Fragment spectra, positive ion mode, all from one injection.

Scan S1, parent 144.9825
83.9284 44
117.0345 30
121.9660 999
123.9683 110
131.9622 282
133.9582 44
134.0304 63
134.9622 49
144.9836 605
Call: Likely inorganic or metal-containing ion. (p = 0.80). Elutes at 1.2 min.

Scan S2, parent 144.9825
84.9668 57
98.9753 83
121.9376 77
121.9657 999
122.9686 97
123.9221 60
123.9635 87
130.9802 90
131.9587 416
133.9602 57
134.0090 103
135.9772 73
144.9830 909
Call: Likely inorganic or metal-containing ion. (p = 0.80). Elutes at 1.1 min.

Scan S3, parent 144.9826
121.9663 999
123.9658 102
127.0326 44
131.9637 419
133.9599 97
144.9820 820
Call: Ion formula probably C5H2N2NaS+. A better scan would help confirm this. Some main peaks are unassigned, so the spectrum may be mixed. Elutes at 1.3 min.

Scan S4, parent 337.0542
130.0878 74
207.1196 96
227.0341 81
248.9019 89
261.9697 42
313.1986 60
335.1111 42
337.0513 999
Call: The ion is C13H14NaO9+. This ion alone may not settle the call. Elutes at 1.2 min.

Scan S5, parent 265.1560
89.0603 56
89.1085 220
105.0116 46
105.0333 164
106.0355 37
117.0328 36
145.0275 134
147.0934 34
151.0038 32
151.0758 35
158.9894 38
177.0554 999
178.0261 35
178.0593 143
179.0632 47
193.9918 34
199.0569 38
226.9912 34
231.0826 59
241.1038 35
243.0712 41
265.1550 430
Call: Likely Feruloylputrescine, COc1cc(C=CC(=O)NCCCCN)ccc1O or a close isomer (C14H20N2O3, [M+H]+). (p = 0.76). Elutes at 1.4 min.
Ranked candidates for C14H20N2O3 [M+H]+: Feruloylputrescine, COc1cc(C=CC(=O)NCCCCN)ccc1O: 47% | COc1ccc(C=CC(=O)NCCCCN)cc1O: 24% | not listed: 29%
Assigned peaks: 265.1550 = C14H21N2O3+ (precursor) | 177.0554 = C10H9O3+ loss of C4H12N2 | 145.0275 = C9H5O2+ | 105.0333 = C7H5O+

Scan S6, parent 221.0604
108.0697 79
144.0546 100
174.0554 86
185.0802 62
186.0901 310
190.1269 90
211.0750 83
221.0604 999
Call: Tentative formulas, best first: C10H10ClN4+ 0.09. Elutes at 1.3 min.

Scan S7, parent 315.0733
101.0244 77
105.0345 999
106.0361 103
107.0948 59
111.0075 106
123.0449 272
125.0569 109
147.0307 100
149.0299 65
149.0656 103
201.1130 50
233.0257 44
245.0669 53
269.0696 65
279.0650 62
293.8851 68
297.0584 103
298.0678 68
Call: [M+H]+ of C13H14O9; best candidate, uncertain: 2-benzoyloxy-3,4,5-trihydroxyhexanedioic acid, O=C(OC(C(=O)O)C(O)C(O)C(O)C(=O)O)c1ccccc1. A better scan would help confirm this. (p = 0.54). Elutes at 1.2 min.
Ranked candidates for C13H14O9 [M+H]+: 2-benzoyloxy-3,4,5-trihydroxyhexanedioic acid, O=C(OC(C(=O)O)C(O)C(O)C(O)C(=O)O)c1ccccc1: 54% | not listed: 46%
Assigned peaks: 297.0584 = C13H13O8+ loss of H2O | 245.0669 = C10H13O7+ loss of C3H2O2 | 123.0449 = C7H7O2+ | 111.0075 = C5H3O3+ | 105.0345 = C7H5O+ | 101.0244 = C4H5O3+

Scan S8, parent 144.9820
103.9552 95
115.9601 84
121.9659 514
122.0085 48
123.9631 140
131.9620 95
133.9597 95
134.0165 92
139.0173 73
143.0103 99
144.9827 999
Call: Likely inorganic or metal-containing ion. (p = 0.80). Elutes at 1.1 min.

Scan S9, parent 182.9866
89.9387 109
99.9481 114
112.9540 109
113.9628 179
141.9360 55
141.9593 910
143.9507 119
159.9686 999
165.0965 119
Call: Likely inorganic or metal-containing ion. (p = 0.80). Elutes at 1.0 min.

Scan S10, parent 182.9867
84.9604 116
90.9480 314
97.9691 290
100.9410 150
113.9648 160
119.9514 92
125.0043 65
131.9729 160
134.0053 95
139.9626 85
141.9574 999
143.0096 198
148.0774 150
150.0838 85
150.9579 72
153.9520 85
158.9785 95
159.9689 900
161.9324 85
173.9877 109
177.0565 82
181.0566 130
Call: Likely inorganic or metal-containing ion. A better scan would help confirm this. (p = 0.78). Elutes at 1.0 min.

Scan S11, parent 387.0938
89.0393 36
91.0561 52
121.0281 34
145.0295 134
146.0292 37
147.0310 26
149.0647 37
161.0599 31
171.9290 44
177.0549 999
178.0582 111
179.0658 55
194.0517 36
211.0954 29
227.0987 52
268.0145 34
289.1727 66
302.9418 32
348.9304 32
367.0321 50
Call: Ion formula probably C16H19O11+. This ion alone may not settle the call. (p = 0.51). Elutes at 1.4 min.
Assigned peaks: 177.0549 = C10H9O3+

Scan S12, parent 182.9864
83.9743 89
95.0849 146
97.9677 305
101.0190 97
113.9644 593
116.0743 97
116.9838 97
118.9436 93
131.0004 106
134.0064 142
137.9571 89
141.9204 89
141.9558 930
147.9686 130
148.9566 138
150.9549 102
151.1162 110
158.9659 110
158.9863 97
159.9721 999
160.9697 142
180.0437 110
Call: Likely inorganic or metal-containing ion. A better scan would help confirm this. (p = 0.78). Elutes at 1.0 min.

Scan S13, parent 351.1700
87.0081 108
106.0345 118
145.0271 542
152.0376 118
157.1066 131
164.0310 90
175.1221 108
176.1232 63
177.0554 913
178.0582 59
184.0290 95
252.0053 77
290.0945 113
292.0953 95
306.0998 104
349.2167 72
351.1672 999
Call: C21H23N2O3+; most likely C21H22N2O3 as [M+H]+. No structure assigned. (p = 0.70). Elutes at 1.4 min.
Assigned peaks: 351.1672 = C21H23N2O3+ (precursor) | 292.0953 = C18H14NO3+ loss of C3H9N | 177.0554 = C10H9O3+ | 175.1221 = C11H15N2+ | 145.0271 = C9H5O2+ | 87.0081 = C3H3O3+

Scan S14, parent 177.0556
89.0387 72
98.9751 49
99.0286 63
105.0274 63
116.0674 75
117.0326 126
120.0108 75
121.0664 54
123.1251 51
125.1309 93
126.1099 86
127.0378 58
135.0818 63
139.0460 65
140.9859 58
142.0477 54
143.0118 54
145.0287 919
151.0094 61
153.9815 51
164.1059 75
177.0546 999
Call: Ion formula probably C10H9O3+. May be an in-source fragment. (p = 0.84). Elutes at 1.3 min.
Assigned peaks: 177.0546 = C10H9O3+ (precursor) | 145.0287 = C9H5O2+ loss of CH4O | 127.0378 = C6H7O3+ loss of C4H2 | 117.0326 = C8H5O+ loss of C2H4O2 | 89.0387 = C7H5+ loss of C3H4O3

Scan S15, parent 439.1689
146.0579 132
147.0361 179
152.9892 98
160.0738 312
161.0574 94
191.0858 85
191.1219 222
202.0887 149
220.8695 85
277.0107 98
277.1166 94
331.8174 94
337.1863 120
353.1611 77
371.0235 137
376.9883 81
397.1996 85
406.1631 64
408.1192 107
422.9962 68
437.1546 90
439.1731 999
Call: Neutral losses: C6H10O5 to 277.1166. Elutes at 1.3 min.

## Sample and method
Species: Citrus sinensis
Acquired on: maXis 4G
Study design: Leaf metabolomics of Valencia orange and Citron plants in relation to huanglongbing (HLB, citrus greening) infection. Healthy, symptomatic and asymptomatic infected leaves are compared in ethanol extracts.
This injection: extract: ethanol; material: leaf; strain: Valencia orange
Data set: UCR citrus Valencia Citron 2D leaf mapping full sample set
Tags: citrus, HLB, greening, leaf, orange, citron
